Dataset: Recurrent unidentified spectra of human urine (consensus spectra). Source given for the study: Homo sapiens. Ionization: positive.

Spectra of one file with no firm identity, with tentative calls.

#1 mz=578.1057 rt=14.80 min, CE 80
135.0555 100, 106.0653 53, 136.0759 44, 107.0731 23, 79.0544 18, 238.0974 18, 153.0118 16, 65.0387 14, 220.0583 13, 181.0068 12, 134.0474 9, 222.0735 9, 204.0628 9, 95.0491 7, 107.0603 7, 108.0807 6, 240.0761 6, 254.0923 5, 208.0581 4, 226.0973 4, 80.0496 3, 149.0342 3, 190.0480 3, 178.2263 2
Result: Small ions: 136.0759 C8H10NO+, 108.0807 C7H10N+, 107.0603 C6H7N2+, 106.0653 C7H8N+, 95.0491 C6H7O+, 79.0544 C6H7+, 65.0387 C5H5+. Often a marker: 136.0759 (tyrosine immonium); isomers are possible.

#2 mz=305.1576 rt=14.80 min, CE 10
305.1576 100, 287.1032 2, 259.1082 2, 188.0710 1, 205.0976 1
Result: Tentative composition C12H26NaO7+. Another ion of the same compound would help confirm this.

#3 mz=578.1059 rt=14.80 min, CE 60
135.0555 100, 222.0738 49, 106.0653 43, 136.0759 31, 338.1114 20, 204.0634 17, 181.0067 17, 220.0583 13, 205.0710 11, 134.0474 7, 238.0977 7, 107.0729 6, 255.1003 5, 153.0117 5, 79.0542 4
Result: Small ions: 136.0759 C8H10NO+, 106.0653 C7H8N+. Often a marker: 136.0759 (tyrosine immonium); isomers are possible.

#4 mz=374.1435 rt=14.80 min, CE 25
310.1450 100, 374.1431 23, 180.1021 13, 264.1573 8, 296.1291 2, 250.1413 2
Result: Tentative composition C16H24NO9+. Another ion of the same compound would help confirm this. Much of the strong signal is not assigned to this ion.

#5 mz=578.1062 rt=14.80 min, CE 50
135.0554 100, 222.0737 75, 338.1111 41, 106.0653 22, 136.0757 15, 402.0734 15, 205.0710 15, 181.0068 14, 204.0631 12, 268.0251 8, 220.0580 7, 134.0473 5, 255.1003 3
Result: Neutral losses: C6H8O6 to 402.0734. Small ions: 136.0757 C8H10NO+, 106.0653 C7H8N+. Often a marker: 136.0757 (tyrosine immonium); isomers are possible.

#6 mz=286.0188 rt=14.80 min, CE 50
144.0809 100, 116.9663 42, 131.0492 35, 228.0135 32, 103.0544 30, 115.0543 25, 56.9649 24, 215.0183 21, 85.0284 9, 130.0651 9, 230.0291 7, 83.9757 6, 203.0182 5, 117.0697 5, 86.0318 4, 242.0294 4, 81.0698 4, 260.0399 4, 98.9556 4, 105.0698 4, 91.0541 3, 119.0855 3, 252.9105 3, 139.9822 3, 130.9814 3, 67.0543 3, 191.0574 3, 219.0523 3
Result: Tentative composition C10H13BrN3O2+. Estimated probability 0.53.
Annotated peaks: 242.0294: C9H13BrN3+ (loss of CO2); 230.0291: C8H13BrN3+ (loss of C2O2); 228.0135: C8H11BrN3+ (loss of C2H2O2); 215.0183: C8H12BrN2+ (loss of C2HNO2); 203.0182: C7H12BrN2+ (loss of C3HNO2); 144.0809: C10H10N+; 131.0492: C9H7O+; 130.0651: C9H8N+; 117.0697: C9H9+; 115.0543: C9H7+; 103.0544: C8H7+; 85.0284: C4H5O2+; 81.0698: C6H9+

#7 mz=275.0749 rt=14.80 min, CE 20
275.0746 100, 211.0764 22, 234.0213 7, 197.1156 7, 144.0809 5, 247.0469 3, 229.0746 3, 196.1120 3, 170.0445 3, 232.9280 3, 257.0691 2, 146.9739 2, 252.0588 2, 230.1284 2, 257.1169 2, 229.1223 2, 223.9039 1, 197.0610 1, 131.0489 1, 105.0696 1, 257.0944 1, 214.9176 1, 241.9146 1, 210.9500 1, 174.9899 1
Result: Small ions: 131.0489 C9H7O+, 105.0696 C8H9+.

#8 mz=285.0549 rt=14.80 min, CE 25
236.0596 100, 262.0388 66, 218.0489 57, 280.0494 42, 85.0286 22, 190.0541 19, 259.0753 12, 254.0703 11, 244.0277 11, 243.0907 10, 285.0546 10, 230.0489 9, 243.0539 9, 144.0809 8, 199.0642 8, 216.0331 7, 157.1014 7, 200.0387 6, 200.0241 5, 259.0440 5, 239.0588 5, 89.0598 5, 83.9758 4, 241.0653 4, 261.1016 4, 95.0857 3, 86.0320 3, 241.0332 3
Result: Reads as metal adduct ion. Estimated probability 0.59.

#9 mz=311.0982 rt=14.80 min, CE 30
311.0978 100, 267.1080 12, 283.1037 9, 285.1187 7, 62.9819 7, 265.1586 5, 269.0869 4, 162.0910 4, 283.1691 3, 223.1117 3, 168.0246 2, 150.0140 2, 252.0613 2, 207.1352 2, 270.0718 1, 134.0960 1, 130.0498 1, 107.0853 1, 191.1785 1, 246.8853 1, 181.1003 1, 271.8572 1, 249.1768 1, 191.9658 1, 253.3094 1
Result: Neutral losses: CO to 283.1037, C2H2O to 269.0869, CO2 to 267.1080. Small ions: 130.0498 C5H8NO3+.

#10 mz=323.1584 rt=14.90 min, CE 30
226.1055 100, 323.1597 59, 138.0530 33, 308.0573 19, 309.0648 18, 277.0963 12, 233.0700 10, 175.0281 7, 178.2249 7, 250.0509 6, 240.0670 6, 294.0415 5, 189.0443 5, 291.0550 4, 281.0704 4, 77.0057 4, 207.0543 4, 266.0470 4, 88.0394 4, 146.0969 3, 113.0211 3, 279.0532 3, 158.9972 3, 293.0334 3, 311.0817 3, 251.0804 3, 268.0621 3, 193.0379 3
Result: C14H24N2NaO5+; most likely C14H24N2O5 as [M+Na]+. No structure assigned. Likely class: Carboxylic acids and derivatives. A better scan would help confirm this. Estimated probability 0.89.
Annotated peaks: 323.1597: C14H24N2NaO5+ (precursor); 226.1055: C9H17NNaO4+ (loss of C5H7NO); 138.0530: C5H9NNaO2+

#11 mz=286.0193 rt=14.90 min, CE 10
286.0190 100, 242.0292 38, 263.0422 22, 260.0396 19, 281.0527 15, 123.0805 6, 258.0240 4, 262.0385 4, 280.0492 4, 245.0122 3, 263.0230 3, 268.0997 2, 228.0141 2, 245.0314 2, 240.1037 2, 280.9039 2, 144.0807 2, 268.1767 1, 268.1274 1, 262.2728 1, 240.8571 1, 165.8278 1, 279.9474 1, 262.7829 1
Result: Neutral losses: CO to 258.0240, CO2 to 242.0292.

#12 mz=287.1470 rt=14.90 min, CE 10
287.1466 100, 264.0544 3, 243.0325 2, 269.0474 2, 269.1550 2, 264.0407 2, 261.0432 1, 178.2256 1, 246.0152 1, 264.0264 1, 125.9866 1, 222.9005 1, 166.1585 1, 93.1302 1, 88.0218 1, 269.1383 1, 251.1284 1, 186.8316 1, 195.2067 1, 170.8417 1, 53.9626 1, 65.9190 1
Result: Composition C12H24NaO6+; not identified further. A better scan would help confirm this.

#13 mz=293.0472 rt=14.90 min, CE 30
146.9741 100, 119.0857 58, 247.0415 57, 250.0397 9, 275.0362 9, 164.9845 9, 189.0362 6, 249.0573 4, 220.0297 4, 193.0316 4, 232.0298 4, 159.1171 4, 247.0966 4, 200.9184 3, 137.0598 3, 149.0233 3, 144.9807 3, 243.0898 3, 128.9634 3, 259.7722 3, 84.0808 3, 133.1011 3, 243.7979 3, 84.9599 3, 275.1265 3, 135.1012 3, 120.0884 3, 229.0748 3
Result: Neutral losses: CH2O2 to 247.0415. Small ions: 119.0857 C9H11+.

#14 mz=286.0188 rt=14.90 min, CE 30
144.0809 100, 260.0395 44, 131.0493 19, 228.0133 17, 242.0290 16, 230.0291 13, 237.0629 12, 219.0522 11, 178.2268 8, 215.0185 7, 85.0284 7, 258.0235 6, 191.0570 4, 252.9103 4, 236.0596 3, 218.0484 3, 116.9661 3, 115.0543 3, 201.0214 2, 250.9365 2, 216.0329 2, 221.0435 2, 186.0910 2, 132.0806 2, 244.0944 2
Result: Neutral losses: CO2 to 242.0290. Small ions: 85.0284 C4H5O2+.

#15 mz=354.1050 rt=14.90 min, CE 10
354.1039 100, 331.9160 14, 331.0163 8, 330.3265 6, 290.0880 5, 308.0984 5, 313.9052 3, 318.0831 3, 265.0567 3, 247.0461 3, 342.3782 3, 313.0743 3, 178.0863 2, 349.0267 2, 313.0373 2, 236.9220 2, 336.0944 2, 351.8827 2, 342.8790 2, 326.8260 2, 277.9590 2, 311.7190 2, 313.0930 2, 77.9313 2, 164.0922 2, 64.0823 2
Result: Composition C13H24NO6S2+; not identified further. A better scan would help confirm this.
